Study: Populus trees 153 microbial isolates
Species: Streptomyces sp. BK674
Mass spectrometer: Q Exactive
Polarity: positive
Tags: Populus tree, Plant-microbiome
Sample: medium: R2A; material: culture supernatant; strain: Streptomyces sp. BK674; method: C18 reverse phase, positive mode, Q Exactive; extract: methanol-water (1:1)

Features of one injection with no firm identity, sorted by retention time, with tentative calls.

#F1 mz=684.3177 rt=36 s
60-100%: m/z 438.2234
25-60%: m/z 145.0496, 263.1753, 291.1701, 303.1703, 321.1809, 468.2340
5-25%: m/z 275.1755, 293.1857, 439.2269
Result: Fragments with one fitting formula: 145.0496 C6H9O4+. No formula scored well. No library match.

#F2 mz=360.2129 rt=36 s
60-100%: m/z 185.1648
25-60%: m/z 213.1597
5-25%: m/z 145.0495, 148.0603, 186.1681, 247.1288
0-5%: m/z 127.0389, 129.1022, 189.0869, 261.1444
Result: Likely formula C16H29N3O6 ([M+H]+, ion C16H30N3O6+). Class: Polypeptides.
Chance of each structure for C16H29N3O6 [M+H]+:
  Leu-Val-Glu, CC(C)CC(N)C(=O)NC(C(=O)NC(CCC(=O)O)C(=O)O)C(C)C, p=0.07
  Ile-Val-Glu, CCC(C)C(N)C(=O)NC(C(=O)NC(CCC(=O)O)C(=O)O)C(C)C, p=0.05
  other, p=0.88
Peak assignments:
  145.0495 = C6H9O4+
  148.0603 = C5H10NO4+
  185.1648 = C10H21N2O+ loss of C6H9NO5
  213.1597 = C11H21N2O2+ loss of C5H9NO4
  247.1288 = C10H19N2O5+ loss of C6H11NO

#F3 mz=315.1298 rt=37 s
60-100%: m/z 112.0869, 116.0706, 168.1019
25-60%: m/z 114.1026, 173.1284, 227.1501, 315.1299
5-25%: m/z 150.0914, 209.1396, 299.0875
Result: Tentative composition C12H19N4O6+.
Peak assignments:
  112.0869 = C5H10N3+
  114.1026 = C5H12N3+
  116.0706 = C5H10NO2+ loss of C7H9N3O4
  150.0914 = C9H12NO+ loss of C3H7N3O5
  168.1019 = C9H14NO2+ loss of C3H5N3O4
  173.1284 = C8H17N2O2+ loss of C4H2N2O4
  209.1396 = C10H17N4O+ loss of C2H2O5
  227.1501 = C10H19N4O2+ loss of C2O4
  315.1299 = precursor

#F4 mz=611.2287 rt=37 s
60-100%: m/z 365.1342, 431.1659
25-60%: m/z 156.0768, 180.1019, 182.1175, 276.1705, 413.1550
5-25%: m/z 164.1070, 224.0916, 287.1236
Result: Losses from the precursor: C6H12O6 to 431.1659, C12H20O10 to 287.1236. Fragments with one fitting formula: 164.1070 C10H14NO+, 156.0768 C6H10N3O2+. No formula scored well. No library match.

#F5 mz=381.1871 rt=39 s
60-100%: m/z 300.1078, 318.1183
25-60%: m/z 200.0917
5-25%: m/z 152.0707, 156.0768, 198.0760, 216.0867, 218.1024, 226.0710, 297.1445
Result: Tentative composition C15H29N2O9+. A better scan would help confirm this.
Peak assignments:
  152.0707 = C8H10NO2+
  198.0760 = C9H12NO4+ loss of C6H17NO5
  200.0917 = C9H14NO4+ loss of C6H15NO5
  216.0867 = C9H14NO5+ loss of C6H15NO4
  218.1024 = C9H16NO5+ loss of C6H13NO4
  297.1445 = C14H21N2O5+ loss of CH8O4
  300.1078 = C13H18NO7+ loss of C2H11NO2
  318.1183 = C13H20NO8+ loss of C2H9NO

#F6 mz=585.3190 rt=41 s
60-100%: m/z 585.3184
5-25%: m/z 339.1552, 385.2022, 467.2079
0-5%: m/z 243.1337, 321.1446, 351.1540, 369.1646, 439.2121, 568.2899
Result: Tentative formulas, best first: C32H45N2O8+, score 0.41. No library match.

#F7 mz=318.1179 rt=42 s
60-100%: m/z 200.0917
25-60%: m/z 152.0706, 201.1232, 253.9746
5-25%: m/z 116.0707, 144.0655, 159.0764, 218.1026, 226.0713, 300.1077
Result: Likely formula C13H19NO8 ([M+H]+, ion C13H20NO8+).
Peak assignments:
  116.0707 = C5H10NO2+
  144.0655 = C6H10NO3+ loss of C7H10O5
  152.0706 = C8H10NO2+ loss of C5H10O6
  200.0917 = C9H14NO4+ loss of C4H6O4
  218.1026 = C9H16NO5+ loss of C4H4O3
  226.0713 = C10H12NO5+ loss of C3H8O3
  300.1077 = C13H18NO7+ loss of H2O

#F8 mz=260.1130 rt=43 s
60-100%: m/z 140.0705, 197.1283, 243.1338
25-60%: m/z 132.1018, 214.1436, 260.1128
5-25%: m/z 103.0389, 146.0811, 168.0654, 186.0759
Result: Composition C11H18NO6+; not identified further. A better scan would help confirm this.

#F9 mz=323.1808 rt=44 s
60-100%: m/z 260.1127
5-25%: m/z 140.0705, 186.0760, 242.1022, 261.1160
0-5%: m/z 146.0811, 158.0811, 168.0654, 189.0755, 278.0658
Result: Tentative formulas, best first: C13H27N2O7+, score 0.12. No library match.

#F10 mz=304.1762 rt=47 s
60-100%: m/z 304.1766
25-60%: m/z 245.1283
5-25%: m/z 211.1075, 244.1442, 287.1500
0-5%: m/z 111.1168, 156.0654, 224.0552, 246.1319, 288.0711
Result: Tentatively N=C(N)NCCCC1NC(=O)C(Cc2ccccc2)NC1=O or a related isomer (C15H21N5O2, [M+H]+). Class: Carboxylic acids and derivatives.
Chance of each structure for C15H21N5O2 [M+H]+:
  N=C(N)NCCCC1NC(=O)C(Cc2ccccc2)NC1=O, p=0.59
  other, p=0.41
Peak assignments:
  111.1168 = C8H15+ loss of C7H7N5O2
  211.1075 = C8H13N5O2+•
  244.1442 = C14H18N3O+ loss of CH4N2O
  245.1283 = C14H17N2O2+ loss of CH5N3
  287.1500 = C15H19N4O2+ loss of NH3
  304.1766 = precursor

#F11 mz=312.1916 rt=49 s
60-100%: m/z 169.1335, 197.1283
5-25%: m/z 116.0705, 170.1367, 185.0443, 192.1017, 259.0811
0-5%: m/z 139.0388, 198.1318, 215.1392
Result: Tentatively Pro-Val-Pro, CC(C)C(NC(=O)C1CCCN1)C(=O)N1CCCC1C(=O)O or a related isomer (C15H25N3O4, [M+H]+).
Chance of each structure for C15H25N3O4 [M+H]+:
  Pro-Val-Pro, CC(C)C(NC(=O)C1CCCN1)C(=O)N1CCCC1C(=O)O, p=0.42
  Val-pro-pro, CC(C)C(N)C(=O)N1CCCC1C(=O)N1CCCC1C(=O)O, p=0.11
  other, p=0.47
Peak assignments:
  116.0705 = C5H10NO2+ loss of C10H16N2O2
  139.0388 = C7H7O3+ loss of C8H19N3O
  169.1335 = C9H17N2O+ loss of C6H9NO3
  192.1017 = C11H14NO2+ loss of C4H12N2O2
  197.1283 = C10H17N2O2+ loss of C5H9NO2
  215.1392 = C10H19N2O3+ loss of C5H7NO

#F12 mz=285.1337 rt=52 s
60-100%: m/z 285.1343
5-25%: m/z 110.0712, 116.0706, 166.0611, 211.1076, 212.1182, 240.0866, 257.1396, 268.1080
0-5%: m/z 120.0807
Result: Tentatively CYCLO(-HIS-PHE), O=C1NC(Cc2cnc[nH]2)C(=O)NC1Cc1ccccc1 or a related isomer (C15H16N4O2, [M+H]+).
Chance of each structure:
  CYCLO(-HIS-PHE), O=C1NC(Cc2cnc[nH]2)C(=O)NC1Cc1ccccc1 as [M+H]+, p=0.61
  Phe-his, NC(Cc1ccccc1)C(=O)NC(Cc1cnc[nH]1)C(=O)O as [M+H-H2O]+, p=0.07
  other, p=0.32
Peak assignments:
  110.0712 = C5H8N3+ loss of C10H9NO2
  116.0706 = C5H10NO2+ loss of C10H7N3
  120.0807 = C8H10N+ loss of C7H7N3O2
  166.0611 = C7H8N3O2+ loss of C8H9N
  212.1182 = C13H14N3+ loss of C2H3NO2
  257.1396 = C14H17N4O+ loss of CO
  268.1080 = C15H14N3O2+ loss of NH3
  285.1343 = precursor

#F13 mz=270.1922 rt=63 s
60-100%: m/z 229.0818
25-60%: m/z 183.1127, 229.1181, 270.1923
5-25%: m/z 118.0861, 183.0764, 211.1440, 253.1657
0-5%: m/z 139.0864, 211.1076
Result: Likely formula C12H23N5O2 ([M+H]+, ion C12H24N5O2+).

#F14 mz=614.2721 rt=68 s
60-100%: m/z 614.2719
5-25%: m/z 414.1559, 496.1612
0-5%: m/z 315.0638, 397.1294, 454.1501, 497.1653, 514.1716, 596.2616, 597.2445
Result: Losses from the precursor: NH3 to 597.2445, H2O to 596.2616. Tentative formulas, best first: C31H40N3O10+, score 0.38. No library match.

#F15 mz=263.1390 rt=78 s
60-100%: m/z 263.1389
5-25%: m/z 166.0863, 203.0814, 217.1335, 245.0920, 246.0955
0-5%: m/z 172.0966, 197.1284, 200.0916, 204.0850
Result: Tentative composition C14H19N2O3+.

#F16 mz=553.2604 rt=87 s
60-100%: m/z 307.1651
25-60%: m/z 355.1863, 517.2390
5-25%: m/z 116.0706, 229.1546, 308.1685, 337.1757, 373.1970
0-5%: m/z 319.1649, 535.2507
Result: Tentative composition C23H41N2O13+.

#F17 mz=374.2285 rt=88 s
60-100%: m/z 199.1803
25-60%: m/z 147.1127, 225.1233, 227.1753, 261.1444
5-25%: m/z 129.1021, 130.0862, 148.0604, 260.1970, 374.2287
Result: Tentatively Leu-Ile-Glu, CCC(C)C(NC(=O)C(N)CC(C)C)C(=O)NC(CCC(=O)O)C(=O)O or a related isomer (C17H31N3O6, [M+H]+).
Chance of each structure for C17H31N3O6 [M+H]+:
  Leu-Leu-Glu, CC(C)CC(N)C(=O)NC(CC(C)C)C(=O)NC(CCC(=O)O)C(=O)O, p=0.15
  Ile-Ile-Glu, CCC(C)C(N)C(=O)NC(C(=O)NC(CCC(=O)O)C(=O)O)C(C)CC, p=0.06
  Ile-Leu-Glu, CCC(C)C(N)C(=O)NC(CC(C)C)C(=O)NC(CCC(=O)O)C(=O)O, p=0.04
  Leu-Ile-Glu, CCC(C)C(NC(=O)C(N)CC(C)C)C(=O)NC(CCC(=O)O)C(=O)O, p=0.03
  other, p=0.72
Peak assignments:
  129.1021 = C6H13N2O+
  130.0862 = C6H12NO2+
  147.1127 = C6H15N2O2+
  148.0604 = C5H10NO4+
  199.1803 = C11H23N2O+ loss of C6H9NO5
  225.1233 = C11H17N2O3+ loss of C6H15NO3
  227.1753 = C12H23N2O2+ loss of C5H9NO4
  260.1970 = C12H26N3O3+ loss of C5H6O3
  261.1444 = C11H21N2O5+ loss of C6H11NO
  374.2287 = precursor

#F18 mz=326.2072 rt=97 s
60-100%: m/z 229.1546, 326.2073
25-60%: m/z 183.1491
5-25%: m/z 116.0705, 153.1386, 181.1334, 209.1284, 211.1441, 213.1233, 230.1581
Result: Tentatively Pro-Pro-Ile, CCC(C)C(NC(=O)C1CCCN1C(=O)C1CCCN1)C(=O)O or a related isomer (C16H27N3O4, [M+H]+).
Chance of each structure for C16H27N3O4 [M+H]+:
  Pro-Ile-Pro, CCC(C)C(NC(=O)C1CCCN1)C(=O)N1CCCC1C(=O)O, p=0.20
  Pro-Pro-Ile, CCC(C)C(NC(=O)C1CCCN1C(=O)C1CCCN1)C(=O)O, p=0.11
  Pro-Leu-Pro, CC(C)CC(NC(=O)C1CCCN1)C(=O)N1CCCC1C(=O)O, p=0.08
  Pro-Pro-Leu, CC(C)CC(NC(=O)C1CCCN1C(=O)C1CCCN1)C(=O)O, p=0.05
  other, p=0.56
Peak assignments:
  116.0705 = C5H10NO2+
  153.1386 = C9H17N2+ loss of C7H11NO4
  181.1334 = C10H17N2O+ loss of C6H11NO3
  183.1491 = C10H19N2O+ loss of C6H9NO3
  209.1284 = C11H17N2O2+ loss of C5H11NO2
  211.1441 = C11H19N2O2+ loss of C5H9NO2
  213.1233 = C10H17N2O3+ loss of C6H11NO
  229.1546 = C11H21N2O3+ loss of C5H7NO
  326.2073 = precursor

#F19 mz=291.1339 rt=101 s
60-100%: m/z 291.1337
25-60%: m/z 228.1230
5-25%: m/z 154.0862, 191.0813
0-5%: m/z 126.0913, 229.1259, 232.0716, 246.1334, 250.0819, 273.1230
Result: Tentative composition C15H19N2O4+.

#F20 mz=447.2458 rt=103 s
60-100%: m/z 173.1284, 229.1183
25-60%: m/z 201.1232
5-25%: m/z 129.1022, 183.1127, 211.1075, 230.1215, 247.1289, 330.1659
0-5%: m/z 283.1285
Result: Tentative composition C19H35N4O8+. Another ion of the same compound would help confirm this.
Peak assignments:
  129.1022 = C6H13N2O+
  173.1284 = C8H17N2O2+
  183.1127 = C9H15N2O2+
  201.1232 = C9H17N2O3+
  211.1075 = C10H15N2O3+
  229.1183 = C10H17N2O4+
  247.1289 = C10H19N2O5+
  283.1285 = C13H19N2O5+ loss of C6H16N2O3
  330.1659 = C14H24N3O6+ loss of C5H11NO2

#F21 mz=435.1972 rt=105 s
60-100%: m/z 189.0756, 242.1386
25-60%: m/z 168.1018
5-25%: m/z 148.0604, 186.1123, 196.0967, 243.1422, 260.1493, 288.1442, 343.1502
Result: Likely formula C18H30N2O10 ([M+H]+, ion C18H31N2O10+).
Peak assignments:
  148.0604 = C5H10NO4+
  168.1018 = C9H14NO2+
  186.1123 = C9H16NO3+
  189.0756 = C8H13O5+
  196.0967 = C10H14NO3+
  242.1386 = C12H20NO4+ loss of C6H11NO6
  260.1493 = C12H22NO5+ loss of C6H9NO5
  288.1442 = C13H22NO6+ loss of C5H9NO4
  343.1502 = C15H23N2O7+ loss of C3H8O3

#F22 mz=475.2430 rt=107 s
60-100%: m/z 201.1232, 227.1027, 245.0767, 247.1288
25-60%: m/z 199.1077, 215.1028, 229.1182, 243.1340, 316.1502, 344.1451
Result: No formula scored well. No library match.

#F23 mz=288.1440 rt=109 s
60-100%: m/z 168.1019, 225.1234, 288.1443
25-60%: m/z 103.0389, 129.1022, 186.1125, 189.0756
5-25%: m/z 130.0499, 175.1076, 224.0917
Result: Likely formula C13H21NO6 ([M+H]+, ion C13H22NO6+).
Peak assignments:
  103.0389 = C4H7O3+ loss of C9H15NO3
  130.0499 = C5H8NO3+ loss of C8H14O3
  168.1019 = C9H14NO2+ loss of C4H8O4
  186.1125 = C9H16NO3+ loss of C4H6O3
  189.0756 = C8H13O5+ loss of C5H9NO
  224.0917 = C11H14NO4+ loss of C2H8O2
  288.1443 = precursor

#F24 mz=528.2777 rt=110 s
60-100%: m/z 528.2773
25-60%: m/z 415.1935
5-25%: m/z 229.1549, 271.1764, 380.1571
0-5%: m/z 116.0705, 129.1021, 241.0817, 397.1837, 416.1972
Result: Likely formula C22H37N7O8 ([M+H]+, ion C22H38N7O8+).
Peak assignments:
  116.0705 = C5H10NO2+
  129.1021 = C6H13N2O+
  229.1549 = C11H21N2O3+
  241.0817 = C10H13N2O5+
  271.1764 = C12H23N4O3+
  380.1571 = C16H22N5O6+ loss of C6H16N2O2
  397.1837 = C16H25N6O6+ loss of C6H13NO2
  415.1935 = C16H27N6O7+ loss of C6H11NO
  528.2773 = precursor

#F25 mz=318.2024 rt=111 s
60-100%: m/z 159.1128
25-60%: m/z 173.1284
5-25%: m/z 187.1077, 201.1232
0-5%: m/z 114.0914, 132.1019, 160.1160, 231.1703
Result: Likely formula C14H27N3O5 ([M+H]+, ion C14H28N3O5+).
Chance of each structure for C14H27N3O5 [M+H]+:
  Ser-Val-Leu, CC(C)CC(NC(=O)C(NC(=O)C(N)CO)C(C)C)C(=O)O, p=0.25
  Ser-Val-Ile, CCC(C)C(NC(=O)C(NC(=O)C(N)CO)C(C)C)C(=O)O, p=0.12
  other, p=0.63
Peak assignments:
  132.1019 = C6H14NO2+ loss of C8H14N2O3
  159.1128 = C7H15N2O2+ loss of C7H13NO3
  173.1284 = C8H17N2O2+ loss of C6H11NO3
  187.1077 = C8H15N2O3+ loss of C6H13NO2
  201.1232 = C9H17N2O3+ loss of C5H11NO2

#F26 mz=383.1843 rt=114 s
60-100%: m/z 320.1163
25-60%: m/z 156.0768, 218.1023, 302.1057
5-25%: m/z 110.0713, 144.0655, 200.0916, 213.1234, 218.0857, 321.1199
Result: Fragments with one fitting formula: 156.0768 C6H10N3O2+, 144.0655 C6H10NO3+, 110.0713 C5H8N3+. No formula scored well. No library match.

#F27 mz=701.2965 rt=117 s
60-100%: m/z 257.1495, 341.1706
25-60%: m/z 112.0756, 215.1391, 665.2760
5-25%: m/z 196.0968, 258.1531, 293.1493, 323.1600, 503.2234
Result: Losses from the precursor: 2 H2O to 665.2760. Fragments with one fitting formula: 112.0756 C6H10NO+. Tentative formulas, best first: C39H43F2N4O4S+, score 0.45. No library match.

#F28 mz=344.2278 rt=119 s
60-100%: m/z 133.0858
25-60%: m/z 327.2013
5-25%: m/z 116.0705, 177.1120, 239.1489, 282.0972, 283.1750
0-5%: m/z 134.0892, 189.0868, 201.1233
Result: [M+NH4]+ of C14H30O8, probably heptaethylene glycol, OCCOCCOCCOCCOCCOCCOCCO. Class: Organooxygen compounds.
Chance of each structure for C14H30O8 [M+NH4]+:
  heptaethylene glycol, OCCOCCOCCOCCOCCOCCOCCO, p=0.79
  other, p=0.21
Peak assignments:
  133.0858 = C6H13O3+ (piece *CCOCCOCCO)
  177.1120 = C8H17O4+ (piece *CCOCCOCCOCCO)
  239.1489 = C10H23O6+ (piece *OCCOCCOCCOCCOCCO)
  283.1750 = C12H27O7+ (piece *OCCOCCOCCOCCOCCOCCO)
  327.2013 = C14H31O8+ loss of NH3

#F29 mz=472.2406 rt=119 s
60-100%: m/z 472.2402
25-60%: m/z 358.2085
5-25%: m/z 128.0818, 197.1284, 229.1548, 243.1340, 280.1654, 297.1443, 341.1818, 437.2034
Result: Tentative composition C20H34N5O8+. A better scan would help confirm this.
Peak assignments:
  128.0818 = C5H10N3O+
  197.1284 = C10H17N2O2+
  229.1548 = C11H21N2O3+
  243.1340 = C11H19N2O4+
  280.1654 = C14H22N3O3+ loss of C6H12N2O5
  297.1443 = C14H21N2O5+ loss of C6H13N3O3
  341.1818 = C15H25N4O5+ loss of C5H9NO3
  358.2085 = C15H28N5O5+ loss of C5H6O3
  437.2034 = C20H29N4O7+ loss of H2O + NH3
  472.2402 = precursor

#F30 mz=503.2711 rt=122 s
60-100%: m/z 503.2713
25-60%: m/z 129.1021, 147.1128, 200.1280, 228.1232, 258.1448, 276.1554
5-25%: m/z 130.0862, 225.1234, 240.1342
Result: Likely formula C22H38N4O9 ([M+H]+, ion C22H39N4O9+).
Peak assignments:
  129.1021 = C6H13N2O+
  130.0862 = C6H12NO2+
  147.1128 = C6H15N2O2+
  200.1280 = C10H18NO3+
  225.1234 = C11H17N2O3+
  228.1232 = C11H18NO4+
  240.1342 = C11H18N3O3+
  258.1448 = C11H20N3O4+
  276.1554 = C11H22N3O5+
  503.2713 = precursor

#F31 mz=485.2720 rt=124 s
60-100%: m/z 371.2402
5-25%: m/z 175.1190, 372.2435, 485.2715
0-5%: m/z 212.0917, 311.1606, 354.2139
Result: Tentative composition C21H37N6O7+.
Peak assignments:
  175.1190 = C6H15N4O2+
  371.2402 = C16H31N6O4+ loss of C5H6O3
  485.2715 = precursor

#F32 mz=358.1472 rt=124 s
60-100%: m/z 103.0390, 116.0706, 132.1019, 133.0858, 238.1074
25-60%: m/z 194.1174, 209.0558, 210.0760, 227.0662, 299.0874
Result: Tentative composition C16H24NO8+.
Peak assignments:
  103.0390 = C4H7O3+
  116.0706 = C5H10NO2+
  132.1019 = C6H14NO2+
  133.0858 = C6H13O3+
  194.1174 = C11H16NO2+ loss of C5H8O6
  210.0760 = C10H12NO4+ loss of C6H12O4
  238.1074 = C12H16NO4+ loss of C4H8O4

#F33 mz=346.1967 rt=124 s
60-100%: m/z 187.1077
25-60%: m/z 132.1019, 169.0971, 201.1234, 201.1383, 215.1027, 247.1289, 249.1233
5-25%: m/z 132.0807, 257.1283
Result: Tentatively Ile-Asp-Val, CCC(C)C(N)C(=O)NC(CC(=O)O)C(=O)NC(C(=O)O)C(C)C or a related isomer (C15H27N3O6, [M+H]+).
Peak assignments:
  132.0807 = C9H10N+
  132.1019 = C6H14NO2+
  169.0971 = C8H13N2O2+ loss of C7H15NO4
  187.1077 = C8H15N2O3+ loss of C7H13NO3
  201.1234 = C9H17N2O3+ loss of C6H11NO3
  201.1383 = C13H17N2+ loss of C2H11NO6
  215.1027 = C9H15N2O4+ loss of C6H13NO2
  247.1289 = C10H19N2O5+ loss of C5H9NO
  249.1233 = C13H17N2O3+ loss of C2H11NO3
  257.1283 = C15H17N2O2+ loss of H11NO4

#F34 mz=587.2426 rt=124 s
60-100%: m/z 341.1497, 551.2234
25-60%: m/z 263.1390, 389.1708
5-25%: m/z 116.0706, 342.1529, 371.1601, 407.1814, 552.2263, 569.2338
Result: Tentative composition C26H39N2O13+.
Peak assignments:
  116.0706 = C5H10NO2+
  263.1390 = C14H19N2O3+
  389.1708 = C20H25N2O6+ loss of C6H14O7
  407.1814 = C20H27N2O7+ loss of C6H12O6
  551.2234 = C26H35N2O11+ loss of 2 H2O
  569.2338 = C26H37N2O12+ loss of H2O
